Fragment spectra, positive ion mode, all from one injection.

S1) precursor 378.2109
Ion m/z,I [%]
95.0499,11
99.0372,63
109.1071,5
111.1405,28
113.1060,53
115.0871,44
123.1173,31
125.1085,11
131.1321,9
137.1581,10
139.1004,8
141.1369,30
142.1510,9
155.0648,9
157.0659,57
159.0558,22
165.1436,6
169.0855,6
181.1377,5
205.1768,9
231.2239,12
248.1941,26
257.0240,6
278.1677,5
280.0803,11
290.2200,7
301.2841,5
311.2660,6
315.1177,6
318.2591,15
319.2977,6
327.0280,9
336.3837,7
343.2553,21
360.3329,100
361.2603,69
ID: Best ion formula, uncertain: C17H32NO8+. This scan alone may not settle the call. Much of the strong signal is not assigned to this ion. Eluted at 1.6 min.

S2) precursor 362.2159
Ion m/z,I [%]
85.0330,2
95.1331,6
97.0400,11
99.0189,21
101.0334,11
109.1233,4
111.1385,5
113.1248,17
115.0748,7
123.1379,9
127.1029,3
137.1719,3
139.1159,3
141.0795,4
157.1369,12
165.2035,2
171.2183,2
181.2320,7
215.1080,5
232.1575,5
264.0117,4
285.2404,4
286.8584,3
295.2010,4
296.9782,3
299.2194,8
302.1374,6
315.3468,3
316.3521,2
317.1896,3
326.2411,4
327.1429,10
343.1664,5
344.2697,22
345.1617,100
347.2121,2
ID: Composition C17H32NO7+; not identified further. This scan alone may not settle the call. Much of the strong signal is not assigned to this ion. Eluted at 1.6 min.

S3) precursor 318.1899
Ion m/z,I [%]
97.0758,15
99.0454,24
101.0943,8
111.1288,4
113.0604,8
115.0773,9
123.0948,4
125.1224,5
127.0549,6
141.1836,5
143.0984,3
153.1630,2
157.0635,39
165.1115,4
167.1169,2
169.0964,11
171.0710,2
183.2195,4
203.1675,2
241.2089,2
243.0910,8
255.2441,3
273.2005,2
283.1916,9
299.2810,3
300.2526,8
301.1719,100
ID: Composition C15H28NO6+; not identified further. This scan alone may not settle the call. Much of the strong signal is not assigned to this ion. Eluted at 1.6 min.

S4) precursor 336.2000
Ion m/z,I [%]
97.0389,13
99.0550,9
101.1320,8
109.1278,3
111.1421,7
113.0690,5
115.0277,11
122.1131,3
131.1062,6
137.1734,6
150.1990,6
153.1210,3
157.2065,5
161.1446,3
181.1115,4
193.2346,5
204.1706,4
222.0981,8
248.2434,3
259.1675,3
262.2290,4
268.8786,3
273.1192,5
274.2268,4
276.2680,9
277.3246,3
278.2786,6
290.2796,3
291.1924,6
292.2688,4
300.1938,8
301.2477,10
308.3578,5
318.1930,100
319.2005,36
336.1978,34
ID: Best ion formula, uncertain: C15H30NO7+. Another ion of the same compound would help confirm this. Eluted at 1.6 min.

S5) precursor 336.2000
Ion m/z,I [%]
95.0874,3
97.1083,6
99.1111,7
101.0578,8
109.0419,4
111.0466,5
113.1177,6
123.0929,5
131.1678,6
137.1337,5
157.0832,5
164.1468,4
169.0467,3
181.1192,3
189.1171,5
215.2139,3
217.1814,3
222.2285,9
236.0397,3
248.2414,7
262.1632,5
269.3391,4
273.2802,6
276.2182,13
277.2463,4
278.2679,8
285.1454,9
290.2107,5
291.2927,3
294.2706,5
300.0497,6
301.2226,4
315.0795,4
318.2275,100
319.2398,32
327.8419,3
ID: Best ion formula, uncertain: C15H30NO7+. Another ion of the same compound would help confirm this. Much of the strong signal is not assigned to this ion. Eluted at 2.0 min.

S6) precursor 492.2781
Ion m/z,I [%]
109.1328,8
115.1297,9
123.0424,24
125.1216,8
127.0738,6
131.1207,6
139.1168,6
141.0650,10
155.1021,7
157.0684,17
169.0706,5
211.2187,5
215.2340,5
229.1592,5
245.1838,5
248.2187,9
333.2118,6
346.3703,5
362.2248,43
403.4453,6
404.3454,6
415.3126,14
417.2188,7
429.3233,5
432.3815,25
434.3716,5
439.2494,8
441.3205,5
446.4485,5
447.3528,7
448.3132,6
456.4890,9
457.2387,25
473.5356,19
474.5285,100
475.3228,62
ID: Composition C23H42NO10+; not identified further. This scan alone may not settle the call. Much of the strong signal is not assigned to this ion. Eluted at 2.0 min.

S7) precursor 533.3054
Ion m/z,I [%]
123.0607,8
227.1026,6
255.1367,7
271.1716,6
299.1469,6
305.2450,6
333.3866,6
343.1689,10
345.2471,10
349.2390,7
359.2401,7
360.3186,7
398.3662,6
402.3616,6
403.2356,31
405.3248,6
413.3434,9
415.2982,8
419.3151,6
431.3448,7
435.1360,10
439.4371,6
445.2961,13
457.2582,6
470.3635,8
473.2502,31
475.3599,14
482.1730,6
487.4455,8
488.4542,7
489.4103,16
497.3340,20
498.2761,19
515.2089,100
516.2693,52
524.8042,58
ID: Best ion formula, uncertain: C25H45N2O10+. Another ion of the same compound would help confirm this. Eluted at 2.1 min.

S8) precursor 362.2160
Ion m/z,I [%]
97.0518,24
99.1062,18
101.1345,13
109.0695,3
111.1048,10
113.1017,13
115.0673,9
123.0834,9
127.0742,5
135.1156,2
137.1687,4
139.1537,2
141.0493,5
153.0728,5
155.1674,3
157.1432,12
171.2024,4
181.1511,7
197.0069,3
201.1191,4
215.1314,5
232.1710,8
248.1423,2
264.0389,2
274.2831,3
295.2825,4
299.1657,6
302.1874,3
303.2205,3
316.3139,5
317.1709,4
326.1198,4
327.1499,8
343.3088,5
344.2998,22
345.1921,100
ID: Composition C17H32NO7+; not identified further. This scan alone may not settle the call. Eluted at 2.1 min.

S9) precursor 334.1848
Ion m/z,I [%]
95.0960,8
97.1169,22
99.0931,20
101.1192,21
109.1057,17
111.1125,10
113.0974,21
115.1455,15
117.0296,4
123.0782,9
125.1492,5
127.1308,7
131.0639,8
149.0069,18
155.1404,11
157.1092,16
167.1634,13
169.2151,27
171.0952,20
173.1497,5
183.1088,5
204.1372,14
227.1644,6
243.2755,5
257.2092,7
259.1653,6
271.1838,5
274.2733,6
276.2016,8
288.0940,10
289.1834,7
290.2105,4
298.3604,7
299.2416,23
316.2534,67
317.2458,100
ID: Composition C15H28NO7+; not identified further. This scan alone may not settle the call. Much of the strong signal is not assigned to this ion. Eluted at 2.1 min.

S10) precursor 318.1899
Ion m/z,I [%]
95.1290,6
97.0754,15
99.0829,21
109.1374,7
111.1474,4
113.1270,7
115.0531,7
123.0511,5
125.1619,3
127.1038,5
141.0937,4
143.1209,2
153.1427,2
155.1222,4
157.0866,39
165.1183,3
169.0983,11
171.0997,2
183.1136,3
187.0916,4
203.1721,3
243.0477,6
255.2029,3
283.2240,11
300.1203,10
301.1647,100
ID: Likely formula C15H24O6 ([M+NH4]+, ion C15H28NO6+). This scan alone may not settle the call. Confidence 0.87. Eluted at 2.1 min.
Peak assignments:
  301.1647 C15H25O6+
  115.0531 C9H7+

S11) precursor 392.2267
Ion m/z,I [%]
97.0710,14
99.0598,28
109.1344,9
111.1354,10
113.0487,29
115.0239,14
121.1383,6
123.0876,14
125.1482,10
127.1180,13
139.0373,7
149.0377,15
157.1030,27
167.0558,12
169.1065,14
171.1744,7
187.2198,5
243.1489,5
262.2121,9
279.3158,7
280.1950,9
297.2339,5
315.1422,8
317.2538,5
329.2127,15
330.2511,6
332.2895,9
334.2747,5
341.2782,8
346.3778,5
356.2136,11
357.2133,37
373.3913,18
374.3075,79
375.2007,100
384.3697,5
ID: Best ion formula, uncertain: C18H34NO8+. This scan alone may not settle the call. Eluted at 2.2 min.

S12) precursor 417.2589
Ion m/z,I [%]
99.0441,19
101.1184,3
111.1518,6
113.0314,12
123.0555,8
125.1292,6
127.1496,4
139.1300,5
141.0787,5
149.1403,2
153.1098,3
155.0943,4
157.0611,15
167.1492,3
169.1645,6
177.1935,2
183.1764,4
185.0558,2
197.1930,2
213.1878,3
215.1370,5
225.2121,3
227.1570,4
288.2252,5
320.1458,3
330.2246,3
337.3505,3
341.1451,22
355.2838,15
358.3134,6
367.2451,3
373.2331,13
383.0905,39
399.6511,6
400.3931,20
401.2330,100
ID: By mass alone: 123.0555 C6H7N2O+, 99.0441 C5H7O2+. Eluted at 2.2 min.

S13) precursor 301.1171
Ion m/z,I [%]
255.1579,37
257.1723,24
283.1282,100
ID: Best ion formula, uncertain: C16H17N2O4+. Much of the strong signal is not assigned to this ion. Eluted at 2.4 min.

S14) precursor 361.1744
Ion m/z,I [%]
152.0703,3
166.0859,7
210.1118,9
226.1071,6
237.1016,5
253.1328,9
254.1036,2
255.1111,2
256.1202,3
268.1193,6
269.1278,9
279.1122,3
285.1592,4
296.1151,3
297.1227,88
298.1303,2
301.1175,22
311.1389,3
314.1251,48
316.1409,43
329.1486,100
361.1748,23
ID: Likely formula C19H24N2O5 ([M+H]+, ion C19H25N2O5+). Confidence 0.88. Eluted at 2.4 min.
Peak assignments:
  361.1748 C19H25N2O5+ (precursor)
  329.1486 C18H21N2O4+
  316.1409 C17H20N2O4+•
  314.1251 C17H18N2O4+•
  301.1175 C16H17N2O4+
  297.1227 C17H17N2O3+
  269.1278 C16H17N2O2+
  253.1328 C16H17N2O+
  226.1071 C11H16NO4+
  210.1118 C11H16NO3+
  166.0859 C9H12NO2+

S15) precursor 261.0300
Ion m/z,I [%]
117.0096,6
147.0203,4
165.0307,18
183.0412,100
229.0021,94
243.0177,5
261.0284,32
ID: Likely metal adduct ion. Confidence 0.72. Eluted at 2.4 min.

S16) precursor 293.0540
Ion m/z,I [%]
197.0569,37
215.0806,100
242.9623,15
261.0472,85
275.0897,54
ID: Likely inorganic or metal-containing ion. This scan alone may not settle the call. Confidence 0.78. Eluted at 2.4 min.

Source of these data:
Species: Homo sapiens
Mass spectrometer: LTQ Velos ETD
Method: LC-MS/MS lipidomics, positive mode
Material: blood plasma
Project: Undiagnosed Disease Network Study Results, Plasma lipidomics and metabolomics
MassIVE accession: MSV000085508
